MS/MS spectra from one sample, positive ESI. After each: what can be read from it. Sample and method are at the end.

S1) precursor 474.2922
VS, 70-100%: m/z 86.0966 [C5H12N+]
S, 30-70%: m/z 70.0655 [C4H8N+]
M, 10-30%: m/z 420.2499 261.1602 231.0979 [C9H15N2O5+] 229.1550 [C11H21N2O3+] 201.1227 [C9H17N2O3+] 200.1269 164.1073 [C10H14NO+] 116.0708 [C5H10NO2+] 84.0810 [C5H10N+] 72.0812 [C4H10N+]
W, 0-10%: m/z 132.1021 [C6H14NO2+] 120.0809
Annotation?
Tentative composition C21H40N5O7+. A better scan would help confirm this. Retention 2.4 min.

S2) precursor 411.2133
VS, 70-100%: m/z 357.1813 [C20H25N2O4+ loss of 3 H2O]
S, 30-70%: m/z 198.0914 [C13H12NO+] 120.0809
M, 10-30%: m/z 358.1846 289.1541 [C16H21N2O3+] 234.1127 [C13H16NO3+] 200.1072 [C13H14NO+] 171.0806 [C12H11O+] 86.0966 [C5H12N+] 70.0655 [C4H8N+]
W, 0-10%: m/z 375.1915 [C20H27N2O5+ loss of 2 H2O] 329.1859 [C19H25N2O3+ loss of CH6O4] 279.1702 [C15H23N2O3+] 72.0811 [C4H10N+]
Annotation?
Likely formula C20H30N2O7 ([M+H]+, ion C20H31N2O7+). Retention 2.4 min.

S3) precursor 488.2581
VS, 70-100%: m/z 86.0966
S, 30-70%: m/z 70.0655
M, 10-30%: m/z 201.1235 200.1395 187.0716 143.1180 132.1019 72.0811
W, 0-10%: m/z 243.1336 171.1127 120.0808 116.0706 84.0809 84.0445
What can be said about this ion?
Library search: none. No confident formula. By mass alone: 116.0706 C5H10NO2+, 86.0966 C5H12N+, 84.0809 C5H10N+, 84.0445 C4H6NO+, 72.0811 C4H10N+, 70.0655 C4H8N+. Retention 2.4 min.

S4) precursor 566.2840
VS, 70-100%: m/z 86.0966 [C5H12N+]
S, 30-70%: m/z 201.0870 [C8H13N2O4+] 183.1130 [C9H15N2O2+] 166.0866 [C9H12NO2+] 120.0809 70.0655 [C4H8N+]
M, 10-30%: m/z 277.1184 [C14H17N2O4+] 254.1500 [C12H20N3O3+] 201.1236 [C9H17N2O3+] 187.1078 [C8H15N2O3+] 173.0924 [C7H13N2O3+] 159.0768 [C6H11N2O3+] 136.0759 [C8H10NO+] 72.0812 [C4H10N+]
Best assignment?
Tentative composition C26H40N5O9+. A better scan would help confirm this. Retention 2.4 min.

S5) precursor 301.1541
VS, 70-100%: m/z 86.0966 [C5H12N+]
S, 30-70%: m/z 146.1177 [C7H16NO2+] 144.0809 [C10H10N+] 129.1023 [C6H13N2O+] 72.0811 [C4H10N+]
M, 10-30%: m/z 301.1540 [C17H21N2O3+ precursor] 170.0599 [C11H8NO+] 157.0972 [C7H13N2O2+] 143.1180 [C7H15N2O+] 132.1021 [C6H14NO2+] 130.0652 [C9H8N+] 84.0810 [C5H10N+] 70.0655 [C4H8N+]
W, 0-10%: m/z 130.0863 [C6H12NO2+]
Annotation?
Tentative composition C17H21N2O3+. A better scan would help confirm this. Retention 2.4 min.

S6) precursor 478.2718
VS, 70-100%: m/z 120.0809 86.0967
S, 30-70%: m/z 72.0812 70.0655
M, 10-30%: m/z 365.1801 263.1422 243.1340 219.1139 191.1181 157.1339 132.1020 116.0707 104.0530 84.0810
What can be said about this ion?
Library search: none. No confident formula. By mass alone: 157.1339 C8H17N2O+, 116.0707 C5H10NO2+, 86.0967 C5H12N+, 84.0810 C5H10N+, 72.0812 C4H10N+, 70.0655 C4H8N+. Retention 2.4 min.

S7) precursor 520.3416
VS, 70-100%: m/z 86.0966 [C5H12N+] 70.0655 [C4H8N+]
S, 30-70%: m/z 263.1389 [C14H19N2O3+] 89.0598
M, 10-30%: m/z 159.0920 [C10H11N2+] 136.0758 [C8H10NO+] 133.0860 120.0809 116.0707 [C5H10NO2+] 104.0529 [C4H10NS+] 84.0810 [C5H10N+] 84.0446 [C4H6NO+] 72.0811 [C4H10N+] 56.0501 [C3H6N+]
What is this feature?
Tentative composition C25H50N3O6S+. The call may need more than this one scan. Retention 2.4 min.

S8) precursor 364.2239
VS, 70-100%: m/z 120.0808
S, 30-70%: m/z 219.1495 [C13H19N2O+] 72.0811 [C4H10N+]
M, 10-30%: m/z 247.1441 [C14H19N2O2+]
W, 0-10%: m/z 248.1479 220.1529 217.1551 [C10H21N2O3+] 194.0811 [C10H12NO3+] 121.0843 86.0966 [C5H12N+] 70.0655 [C4H8N+]
Annotation?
[M+H]+ of C19H29N3O4; a weak lead is Val-Phe-Val, CC(C)C(N)C(=O)NC(Cc1ccccc1)C(=O)NC(C(=O)O)C(C)C or something close to it. Retention 2.4 min.
Possible structures for C19H29N3O4 [M+H]+ (probability): 30% Phe-Val-Val, CC(C)C(NC(=O)C(NC(=O)C(N)Cc1ccccc1)C(C)C)C(=O)O | 5% Val-Phe-Val, CC(C)C(N)C(=O)NC(Cc1ccccc1)C(=O)NC(C(=O)O)C(C)C | 65% not listed

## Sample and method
Organism: Mus musculus
Instrument: Q Exactive
Preparation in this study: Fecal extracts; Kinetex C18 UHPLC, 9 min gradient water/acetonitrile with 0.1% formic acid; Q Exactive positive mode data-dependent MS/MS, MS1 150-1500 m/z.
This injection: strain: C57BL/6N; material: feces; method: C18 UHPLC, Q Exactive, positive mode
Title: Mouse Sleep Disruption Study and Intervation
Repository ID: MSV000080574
